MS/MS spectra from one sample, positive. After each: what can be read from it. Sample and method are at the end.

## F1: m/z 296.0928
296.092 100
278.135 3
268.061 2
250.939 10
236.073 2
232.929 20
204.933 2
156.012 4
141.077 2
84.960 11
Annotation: Best ion formula, uncertain: C12H19NNaO4S+. Another ion of the same compound would help confirm this. RT = 104 s

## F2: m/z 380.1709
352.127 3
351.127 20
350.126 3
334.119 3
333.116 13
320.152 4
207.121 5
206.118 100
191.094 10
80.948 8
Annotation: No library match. No confident formula. RT = 141 s

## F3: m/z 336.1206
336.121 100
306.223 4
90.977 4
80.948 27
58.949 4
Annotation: Best ion formula, uncertain: C18H19NNaO4+. This scan alone may not settle the call. RT = 333 s

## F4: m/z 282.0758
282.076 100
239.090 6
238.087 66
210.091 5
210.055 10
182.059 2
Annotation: Likely formula C16H11NO4 ([M+H]+, ion C16H12NO4+). RT = 46 s.
Assigned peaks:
  210.055: C13H8NO2+ (loss of C3H4O2)
  210.091: C14H12NO+ (loss of C2O3)
  238.087: C15H12NO2+ (loss of CO2)
  282.076: C16H12NO4+ (precursor)

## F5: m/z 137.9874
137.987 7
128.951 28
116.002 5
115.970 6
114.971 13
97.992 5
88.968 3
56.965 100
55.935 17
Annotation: Likely inorganic or metal-containing ion. RT = 114 s

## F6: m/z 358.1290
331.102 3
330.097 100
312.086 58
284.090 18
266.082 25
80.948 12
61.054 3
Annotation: Likely formula C19H19NO6 ([M+H]+, ion C19H20NO6+). RT = 181 s.
Assigned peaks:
  266.082: C16H12NO3+ (loss of C3H8O3)
  312.086: C17H14NO5+ (loss of C2H6O)
  330.097: C17H16NO6+ (loss of C2H4)
Structure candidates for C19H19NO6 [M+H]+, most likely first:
  CCOC(=O)c1cn2c(cc1=O)-c1cc3c(cc1CC2)OCC(O)CO3: 0.10
  none of these: 0.90

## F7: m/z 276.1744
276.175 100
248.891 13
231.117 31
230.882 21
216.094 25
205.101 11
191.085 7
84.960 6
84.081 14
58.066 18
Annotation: Likely cyclobenzaprine, CN(C)CCC=C1c2ccccc2C=Cc2ccccc21 (C20H21N, [M+H]+). Class: Dibenzocycloheptenes. RT = 181 s.
Assigned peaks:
  58.066: C3H8N+ dimethyliminium
  84.081: C5H10N+
  191.085: C15H11+ (loss of C5H11N)
  205.101: C16H13+ (*C=C1c2ccccc2C=Cc2ccccc21)
  216.094: C17H12+•
  231.117: C18H15+ (loss of C2H7N)
  276.175: C20H22N+ (precursor)
Structure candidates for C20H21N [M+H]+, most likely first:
  cyclobenzaprine, CN(C)CCC=C1c2ccccc2C=Cc2ccccc21: 0.72
  none of these: 0.28

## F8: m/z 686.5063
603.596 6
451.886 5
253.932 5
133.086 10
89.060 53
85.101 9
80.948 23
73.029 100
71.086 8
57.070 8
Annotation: Likely formula C34H68O12 ([M+NH4]+, ion C34H72NO12+). This scan alone may not settle the call. RT = 325 s.
Assigned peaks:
  57.070: C4H9+
  71.086: C5H11+
  73.029: C3H5O2+
  85.101: C6H13+
  89.060: C4H9O2+
  133.086: C6H13O3+
Structure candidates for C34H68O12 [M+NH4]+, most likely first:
  CCCCCCCCCCCCCOCCOCCOCCOCCOCCOCCOCCOCCOCCOCCC(=O)O: 0.14
  CCCCCCCCCCCCCOCCOCCOCCOCCOCCOCCOCCOCCOCCOCCOC=O (in silico): 0.10
  none of these: 0.76

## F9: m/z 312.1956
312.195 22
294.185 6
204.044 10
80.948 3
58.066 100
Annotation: Likely formula C20H25NO2 ([M+H]+, ion C20H26NO2+). RT = 149 s.
Assigned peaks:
  58.066: C3H8N+
  294.185: C20H24NO+ (loss of H2O)
  312.195: C20H26NO2+ (precursor)

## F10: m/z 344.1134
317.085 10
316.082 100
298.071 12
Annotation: Likely formula C18H17NO6 ([M+H]+, ion C18H18NO6+). RT = 153 s.
Assigned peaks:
  298.071: C16H12NO5+ (loss of C2H6O)
  316.082: C16H14NO6+ (loss of C2H4)

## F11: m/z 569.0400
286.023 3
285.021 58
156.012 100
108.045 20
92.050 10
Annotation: Possibly a dimer of the ion at 285.021. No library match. No confident formula. Low-mass fragments fit 108.045 C6H6NO+, 92.050 C6H6N+. RT = 129 s

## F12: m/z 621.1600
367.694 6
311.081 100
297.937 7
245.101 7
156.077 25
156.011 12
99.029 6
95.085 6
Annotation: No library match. No confident formula. Low-mass fragments fit 156.077 C6H10N3O2+, 95.085 C7H11+. RT = 159 s

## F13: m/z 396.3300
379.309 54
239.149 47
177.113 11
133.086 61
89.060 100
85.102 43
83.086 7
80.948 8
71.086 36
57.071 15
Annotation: [M+NH4]+ of C20H42O6; a weak lead is 2-[2-[2-[2-(2-decoxyethoxy)ethoxy]ethoxy]ethoxy]ethanol, CCCCCCCCCCOCCOCCOCCOCCOCCO or something close to it. RT = 253 s.
Assigned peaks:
  57.071: C4H9+
  71.086: C5H11+
  83.086: C6H11+
  85.102: C6H13+
  89.060: C4H9O2+
  133.086: C6H13O3+
  177.113: C8H17O4+
  239.149: C10H23O6+
Structure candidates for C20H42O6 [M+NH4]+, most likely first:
  2-[2-[2-[2-(2-decoxyethoxy)ethoxy]ethoxy]ethoxy]ethanol, CCCCCCCCCCOCCOCCOCCOCCOCCO: 0.51
  CCCCC(C)CCCCOCCOCCOCCOCCOCCO: 0.06
  CCCCCCC(C)CCOCCOCCOCCOCCOCCO: 0.05
  CC(C)CCCCCCCOCCOCCOCCOCCOCCO: 0.04
  CCCCCC(C)CCCOCCOCCOCCOCCOCCO: 0.04
  none of these: 0.30

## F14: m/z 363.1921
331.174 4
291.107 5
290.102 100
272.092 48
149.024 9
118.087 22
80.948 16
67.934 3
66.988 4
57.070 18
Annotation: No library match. Ranked ion formulas (unconfirmed): C19H27N2O5+ 0.09. Low-mass fragments fit 118.087 C5H12NO2+, 57.070 C4H9+. RT = 180 s

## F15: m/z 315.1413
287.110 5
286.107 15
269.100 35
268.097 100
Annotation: Best ion formula, uncertain: C13H24NaO7+. Another ion of the same compound would help confirm this. Much of the strong signal is not assigned to this ion. RT = 224 s

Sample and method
Acquired on: Q Exactive
Preparation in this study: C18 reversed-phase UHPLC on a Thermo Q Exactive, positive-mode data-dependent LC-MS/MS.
Sample: material: standard mix; run type: standard; method: C18 reversed-phase UHPLC, Q Exactive, positive mode
Title: EMP 500 Metabolomics
